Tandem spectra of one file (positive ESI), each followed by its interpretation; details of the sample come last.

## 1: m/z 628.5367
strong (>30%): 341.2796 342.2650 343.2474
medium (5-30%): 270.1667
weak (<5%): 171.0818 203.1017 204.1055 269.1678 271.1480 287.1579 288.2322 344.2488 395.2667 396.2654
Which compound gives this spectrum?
Best ion formula, uncertain: C41H71O4+. The selected precursor is its M+1 isotope peak. It comes off at 16.9 min.

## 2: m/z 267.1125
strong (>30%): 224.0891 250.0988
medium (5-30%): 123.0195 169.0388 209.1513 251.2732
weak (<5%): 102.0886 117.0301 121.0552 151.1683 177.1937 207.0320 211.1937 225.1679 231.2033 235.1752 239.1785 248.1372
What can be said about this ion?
Ion formula C16H15N2O2+; adduct and structure open. A better scan would help confirm this. Some main peaks are unassigned, so the spectrum may be mixed. It comes off at 3.2 min.

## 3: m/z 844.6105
strong (>30%): 264.2685 [C18H34N+]
medium (5-30%): 252.2685 [C17H34N+] 282.2791 [C18H36NO+] 504.5145 [C34H66NO+] 520.5089 [C34H66NO2+]
weak (<5%): 256.2633 490.4981 502.4986 [C34H64NO+] 844.6149 [C46H86NO12+ precursor]
What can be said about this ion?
Likely the lipid Hex2Cer 34:1;O2 (C46H87NO13, [M+H-H2O]+). Estimated probability 0.77. It comes off at 18.3 min.

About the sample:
Organism: Homo sapiens
Mass spectrometer: LTQ Velos ETD
Run details: method: LC-MS/MS lipidomics positive mode; clinical group: undiagnosed disease network participant (proband or relative); material: blood plasma
Dataset: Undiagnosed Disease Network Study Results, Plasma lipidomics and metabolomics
